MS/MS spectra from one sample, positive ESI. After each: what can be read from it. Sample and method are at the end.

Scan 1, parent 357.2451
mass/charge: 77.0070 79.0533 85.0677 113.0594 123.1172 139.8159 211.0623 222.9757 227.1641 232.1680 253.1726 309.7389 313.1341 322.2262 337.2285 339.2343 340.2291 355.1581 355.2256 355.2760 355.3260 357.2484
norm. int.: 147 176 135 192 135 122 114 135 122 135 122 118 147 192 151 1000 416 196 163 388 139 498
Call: Losses from the precursor: H2O to 339.2343. Low-mass fragments fit 123.1172 C9H15+. Retention time: 294 s.

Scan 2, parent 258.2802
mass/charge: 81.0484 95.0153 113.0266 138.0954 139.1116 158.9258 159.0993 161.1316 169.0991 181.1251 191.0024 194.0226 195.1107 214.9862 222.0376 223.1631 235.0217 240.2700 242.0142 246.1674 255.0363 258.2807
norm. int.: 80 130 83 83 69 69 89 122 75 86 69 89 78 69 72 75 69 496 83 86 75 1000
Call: Tentative composition C16H36NO+. Retention time: 297 s.

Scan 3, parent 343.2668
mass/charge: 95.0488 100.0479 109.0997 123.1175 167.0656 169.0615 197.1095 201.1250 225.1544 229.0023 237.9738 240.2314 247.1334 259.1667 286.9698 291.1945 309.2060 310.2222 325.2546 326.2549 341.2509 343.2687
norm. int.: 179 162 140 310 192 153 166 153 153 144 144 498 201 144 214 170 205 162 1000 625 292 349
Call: Losses from the precursor: H2O to 325.2546. Low-mass fragments fit 123.1175 C9H15+. Retention time: 319 s.

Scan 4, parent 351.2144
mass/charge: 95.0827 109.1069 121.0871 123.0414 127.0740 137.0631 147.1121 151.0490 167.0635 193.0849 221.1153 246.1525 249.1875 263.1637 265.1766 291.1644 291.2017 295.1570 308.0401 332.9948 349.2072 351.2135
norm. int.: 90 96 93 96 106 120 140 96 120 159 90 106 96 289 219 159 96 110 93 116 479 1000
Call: Tentative composition C18H32NaO5+. This spectrum alone may not be enough to confirm it. Retention time: 310 s.

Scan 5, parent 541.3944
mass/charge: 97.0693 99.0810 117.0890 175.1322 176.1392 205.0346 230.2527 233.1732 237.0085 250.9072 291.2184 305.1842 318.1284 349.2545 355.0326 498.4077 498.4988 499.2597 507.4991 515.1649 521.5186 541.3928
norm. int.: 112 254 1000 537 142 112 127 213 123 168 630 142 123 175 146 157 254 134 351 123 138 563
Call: Tentative composition C27H57O10+. Some main peaks are unassigned, so the spectrum may be mixed. Retention time: 322 s.

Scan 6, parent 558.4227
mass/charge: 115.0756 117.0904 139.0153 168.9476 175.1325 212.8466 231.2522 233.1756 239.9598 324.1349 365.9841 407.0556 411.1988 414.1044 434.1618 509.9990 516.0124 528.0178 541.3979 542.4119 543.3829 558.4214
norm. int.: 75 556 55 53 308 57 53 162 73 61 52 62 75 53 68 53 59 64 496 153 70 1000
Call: Tentative composition C27H60NO10+. Confidence 0.57. Retention time: 322 s.
Structure candidates for C27H56O10 [M+NH4]+, most likely first: PPG (9), CC(O)COC(C)COC(C)COC(C)COC(C)COC(C)COC(C)COC(C)COC(C)CO 0.15; none of these 0.85
Peak formulas, by exact mass: 115.0756 = C6H11O2+; 117.0904 = C6H13O2+; 175.1325 = C9H19O3+; 233.1756 = C12H25O4+; 541.3979 = C27H57O10+ (NH3 lost); 558.4214 = precursor

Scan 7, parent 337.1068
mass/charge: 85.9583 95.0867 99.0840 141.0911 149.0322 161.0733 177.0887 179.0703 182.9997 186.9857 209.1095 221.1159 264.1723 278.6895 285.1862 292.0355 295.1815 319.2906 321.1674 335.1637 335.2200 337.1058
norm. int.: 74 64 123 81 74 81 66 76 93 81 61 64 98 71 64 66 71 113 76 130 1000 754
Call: Low-mass fragments fit 95.0867 C7H11+. Retention time: 303 s.

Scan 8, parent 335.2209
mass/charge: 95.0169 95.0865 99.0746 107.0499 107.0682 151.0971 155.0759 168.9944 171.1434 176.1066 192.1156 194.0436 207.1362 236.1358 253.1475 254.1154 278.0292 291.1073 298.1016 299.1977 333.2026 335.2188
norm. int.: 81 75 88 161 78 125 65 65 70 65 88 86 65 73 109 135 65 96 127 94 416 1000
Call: Tentative composition C18H32NaO4+. Another ion of the same compound would help confirm this. Retention time: 307 s.

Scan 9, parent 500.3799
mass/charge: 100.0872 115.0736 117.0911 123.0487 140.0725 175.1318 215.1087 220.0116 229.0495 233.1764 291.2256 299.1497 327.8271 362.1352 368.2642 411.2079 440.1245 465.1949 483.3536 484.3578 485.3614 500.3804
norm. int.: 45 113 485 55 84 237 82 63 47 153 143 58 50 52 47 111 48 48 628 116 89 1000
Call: Tentatively PPG (8), CC(O)COC(C)COC(C)COC(C)COC(C)COC(C)COC(C)COC(C)CO (C24H50O9, [M+NH4]+). Confidence 0.54. Retention time: 292 s.
Structure candidates for C24H50O9 [M+NH4]+, most likely first: PPG (8), CC(O)COC(C)COC(C)COC(C)COC(C)COC(C)COC(C)COC(C)CO 0.54; none of these 0.46
Peak formulas, by exact mass: 117.0911 = C6H13O2+; 175.1318 = C9H19O3+; 215.1087 = C14H15O2+; 233.1764 = C12H25O4+; 368.2642 = C17H38NO7+ (C7H16O2 lost); 483.3536 = C24H51O9+ (NH3 lost); 500.3804 = precursor

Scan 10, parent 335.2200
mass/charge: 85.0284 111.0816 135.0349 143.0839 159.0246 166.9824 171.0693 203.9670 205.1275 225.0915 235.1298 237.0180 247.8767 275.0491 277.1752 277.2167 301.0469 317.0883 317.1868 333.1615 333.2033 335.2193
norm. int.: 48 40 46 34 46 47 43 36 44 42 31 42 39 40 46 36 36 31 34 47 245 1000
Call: Tentative composition C18H32NaO4+. Retention time: 294 s.

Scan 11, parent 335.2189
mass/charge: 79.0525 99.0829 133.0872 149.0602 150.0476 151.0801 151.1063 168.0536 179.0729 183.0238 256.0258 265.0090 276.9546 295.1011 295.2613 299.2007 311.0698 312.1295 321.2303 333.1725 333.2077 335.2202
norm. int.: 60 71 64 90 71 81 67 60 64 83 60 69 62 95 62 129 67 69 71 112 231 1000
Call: Tentative composition C18H32NaO4+. Retention time: 295 s.

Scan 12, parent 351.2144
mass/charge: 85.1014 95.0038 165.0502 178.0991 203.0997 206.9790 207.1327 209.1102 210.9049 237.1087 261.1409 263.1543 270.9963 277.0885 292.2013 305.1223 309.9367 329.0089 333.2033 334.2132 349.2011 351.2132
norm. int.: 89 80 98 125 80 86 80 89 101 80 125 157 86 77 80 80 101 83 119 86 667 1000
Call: Losses from the precursor: H2O to 333.2033. Low-mass fragments fit 85.1014 C6H13+. Retention time: 299 s.

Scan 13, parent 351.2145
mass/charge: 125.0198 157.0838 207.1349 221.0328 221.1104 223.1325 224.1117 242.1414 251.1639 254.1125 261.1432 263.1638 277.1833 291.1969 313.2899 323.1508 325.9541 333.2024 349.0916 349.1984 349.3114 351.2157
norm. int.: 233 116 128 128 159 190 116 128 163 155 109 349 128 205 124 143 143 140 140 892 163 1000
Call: Losses from the precursor: H2O to 333.2024. Retention time: 300 s.

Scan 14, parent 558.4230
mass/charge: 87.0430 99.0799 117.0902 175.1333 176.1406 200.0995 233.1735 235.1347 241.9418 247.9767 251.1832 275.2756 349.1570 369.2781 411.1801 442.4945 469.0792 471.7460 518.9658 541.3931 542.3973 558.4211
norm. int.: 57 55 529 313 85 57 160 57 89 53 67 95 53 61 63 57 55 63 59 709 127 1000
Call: Tentative composition C27H60NO10+. Another ion of the same compound would help confirm this. Confidence 0.71. Retention time: 320 s.
Peak formulas, by exact mass: 87.0430 = C4H7O2+; 99.0799 = C6H11O+; 117.0902 = C6H13O2+; 175.1333 = C9H19O3+; 233.1735 = C12H25O4+; 235.1347 = C14H19O3+; 275.2756 = C20H35+; 541.3931 = C27H57O10+ (NH3 lost); 558.4211 = precursor

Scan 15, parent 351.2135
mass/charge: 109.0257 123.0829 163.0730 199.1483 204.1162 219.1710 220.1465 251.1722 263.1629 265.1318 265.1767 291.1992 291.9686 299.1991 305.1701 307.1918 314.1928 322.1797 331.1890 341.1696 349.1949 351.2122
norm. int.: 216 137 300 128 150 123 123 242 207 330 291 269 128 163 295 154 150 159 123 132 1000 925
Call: Losses from the precursor: C2H6O to 305.1701, C5H8O4 to 219.1710. Retention time: 309 s.

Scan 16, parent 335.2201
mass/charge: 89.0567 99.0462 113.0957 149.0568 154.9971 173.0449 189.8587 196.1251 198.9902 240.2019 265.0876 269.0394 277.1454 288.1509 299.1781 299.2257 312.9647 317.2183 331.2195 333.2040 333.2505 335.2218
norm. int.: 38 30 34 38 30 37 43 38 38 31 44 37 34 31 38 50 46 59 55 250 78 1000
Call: Tentative composition C20H31O4+. This spectrum alone may not be enough to confirm it. Retention time: 296 s.

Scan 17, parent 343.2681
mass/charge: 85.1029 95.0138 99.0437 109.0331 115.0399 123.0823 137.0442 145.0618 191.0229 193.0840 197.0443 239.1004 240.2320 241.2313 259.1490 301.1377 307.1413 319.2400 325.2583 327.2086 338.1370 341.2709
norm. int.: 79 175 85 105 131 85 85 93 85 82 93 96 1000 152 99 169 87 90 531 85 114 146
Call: Losses from the precursor: H2O to 325.2583. Low-mass fragments fit 115.0399 C5H7O3+, 95.0138 C5H3O2+. Ranked ion formulas (unconfirmed): C17H35N4O3+, score 0.31. Retention time: 317 s.

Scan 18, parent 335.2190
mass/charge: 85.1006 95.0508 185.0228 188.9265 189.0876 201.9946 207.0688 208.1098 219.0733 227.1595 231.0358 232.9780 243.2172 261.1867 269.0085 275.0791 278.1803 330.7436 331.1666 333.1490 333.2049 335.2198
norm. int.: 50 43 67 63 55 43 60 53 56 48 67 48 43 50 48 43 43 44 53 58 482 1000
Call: Tentative composition C18H32NaO4+. Retention time: 313 s.

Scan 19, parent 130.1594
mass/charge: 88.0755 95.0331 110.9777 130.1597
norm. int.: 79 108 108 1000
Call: Tentative composition C8H20N+. Retention time: 319 s.

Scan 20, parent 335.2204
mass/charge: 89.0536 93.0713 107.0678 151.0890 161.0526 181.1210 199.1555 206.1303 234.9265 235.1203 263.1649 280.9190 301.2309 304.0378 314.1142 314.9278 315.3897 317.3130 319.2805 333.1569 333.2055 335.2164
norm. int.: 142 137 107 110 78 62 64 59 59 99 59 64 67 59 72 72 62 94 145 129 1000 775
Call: Low-mass fragments fit 93.0713 C7H9+. Retention time: 318 s.

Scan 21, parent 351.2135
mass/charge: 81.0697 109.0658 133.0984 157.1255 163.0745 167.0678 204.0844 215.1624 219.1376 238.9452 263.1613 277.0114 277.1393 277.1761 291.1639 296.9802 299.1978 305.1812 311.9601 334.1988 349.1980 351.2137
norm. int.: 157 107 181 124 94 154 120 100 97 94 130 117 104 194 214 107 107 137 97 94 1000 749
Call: Low-mass fragments fit 109.0658 C7H9O+, 81.0697 C6H9+. Ranked ion formulas (unconfirmed): C15H31N2O7+, score 0.08. Retention time: 305 s.

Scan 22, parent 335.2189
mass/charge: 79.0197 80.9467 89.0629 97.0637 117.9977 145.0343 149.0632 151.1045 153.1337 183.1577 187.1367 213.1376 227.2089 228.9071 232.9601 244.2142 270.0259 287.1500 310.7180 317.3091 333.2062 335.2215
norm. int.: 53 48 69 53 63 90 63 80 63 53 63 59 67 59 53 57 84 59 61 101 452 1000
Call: Tentative composition C18H32NaO4+. Retention time: 311 s.

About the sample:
Acquired on: maXis
Study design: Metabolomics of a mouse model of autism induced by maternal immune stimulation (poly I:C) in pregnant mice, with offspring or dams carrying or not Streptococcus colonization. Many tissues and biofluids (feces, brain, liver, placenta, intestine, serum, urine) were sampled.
Run type: blank
Study: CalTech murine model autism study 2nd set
